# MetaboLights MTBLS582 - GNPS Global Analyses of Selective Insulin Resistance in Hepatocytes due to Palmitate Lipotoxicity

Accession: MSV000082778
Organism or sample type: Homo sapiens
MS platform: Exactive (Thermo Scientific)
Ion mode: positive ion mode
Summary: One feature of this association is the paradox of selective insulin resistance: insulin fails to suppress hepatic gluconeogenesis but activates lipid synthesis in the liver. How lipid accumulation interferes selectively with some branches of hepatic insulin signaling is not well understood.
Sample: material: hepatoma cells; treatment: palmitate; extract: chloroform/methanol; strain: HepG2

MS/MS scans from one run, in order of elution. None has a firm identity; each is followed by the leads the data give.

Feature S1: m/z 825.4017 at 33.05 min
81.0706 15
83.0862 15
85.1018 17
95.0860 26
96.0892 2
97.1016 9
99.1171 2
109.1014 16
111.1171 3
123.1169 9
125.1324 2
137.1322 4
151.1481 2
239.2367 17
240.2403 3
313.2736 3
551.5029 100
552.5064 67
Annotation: Small ions: 123.1169 C9H15+, 109.1014 C8H13+, 97.1016 C7H13+, 95.0860 C7H11+, 85.1018 C6H13+, 83.0862 C6H11+, 81.0706 C6H9+.

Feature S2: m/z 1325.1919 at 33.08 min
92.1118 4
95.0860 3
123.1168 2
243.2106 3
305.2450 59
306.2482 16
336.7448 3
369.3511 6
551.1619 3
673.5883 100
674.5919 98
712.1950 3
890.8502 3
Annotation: Ion formula probably C90H156NaO4+. The selected precursor is its M+1 isotope peak.

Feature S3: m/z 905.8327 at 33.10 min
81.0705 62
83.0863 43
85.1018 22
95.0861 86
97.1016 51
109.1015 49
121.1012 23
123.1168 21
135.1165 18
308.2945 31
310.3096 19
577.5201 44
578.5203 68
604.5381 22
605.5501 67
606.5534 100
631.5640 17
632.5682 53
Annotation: Ion formula probably C57H110NO6+. The selected precursor is its M+1 isotope peak. (p = 0.81)

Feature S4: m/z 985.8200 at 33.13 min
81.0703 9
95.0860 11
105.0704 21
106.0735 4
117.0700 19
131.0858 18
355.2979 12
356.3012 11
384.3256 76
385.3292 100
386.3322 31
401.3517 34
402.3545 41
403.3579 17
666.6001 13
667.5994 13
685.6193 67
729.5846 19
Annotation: Ion formula C63H110NaO6+; adduct and structure open. Another ion of the same compound would help confirm this.

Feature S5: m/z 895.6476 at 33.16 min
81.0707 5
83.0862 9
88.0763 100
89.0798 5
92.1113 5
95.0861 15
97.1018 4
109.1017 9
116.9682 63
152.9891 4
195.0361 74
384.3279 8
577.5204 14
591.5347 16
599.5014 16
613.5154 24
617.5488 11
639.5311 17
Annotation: Small ions: 109.1017 C8H13+, 95.0861 C7H11+, 88.0763 C4H10NO+, 83.0862 C6H11+, 81.0707 C6H9+.

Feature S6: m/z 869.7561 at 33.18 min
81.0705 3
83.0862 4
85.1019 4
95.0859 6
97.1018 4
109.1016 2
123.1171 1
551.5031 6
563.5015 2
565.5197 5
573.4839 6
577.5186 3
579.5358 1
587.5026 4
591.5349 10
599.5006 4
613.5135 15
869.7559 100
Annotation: Ion formula C54H102NaO6+; adduct and structure open. Likely class: Glycerolipids. (p = 0.93).
Peak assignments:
- 81.0705 C6H9+
- 83.0862 C6H11+
- 85.1019 C6H13+
- 95.0859 C7H11+
- 97.1018 C7H13+
- 109.1016 C8H13+
- 123.1171 C9H15+
- 551.5031 C33H68NaO4+
- 563.5015 C34H68NaO4+
- 577.5186 C35H70NaO4+
- 587.5026 C36H68NaO4+
- 591.5349 C36H72NaO4+
- 869.7559 C54H102NaO6+ (precursor)

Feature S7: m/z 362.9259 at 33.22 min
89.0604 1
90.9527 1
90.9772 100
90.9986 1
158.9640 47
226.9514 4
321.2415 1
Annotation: Reads as salt cluster ion (C5H5O10Na6+). (p = 0.94)

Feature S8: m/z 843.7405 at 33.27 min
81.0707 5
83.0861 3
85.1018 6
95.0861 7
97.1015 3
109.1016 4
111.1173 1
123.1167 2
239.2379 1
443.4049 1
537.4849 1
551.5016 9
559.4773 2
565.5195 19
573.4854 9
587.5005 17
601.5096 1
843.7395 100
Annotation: Small ions: 109.1016 C8H13+, 97.1015 C7H13+, 95.0861 C7H11+, 85.1018 C6H13+, 83.0861 C6H11+, 81.0707 C6H9+.
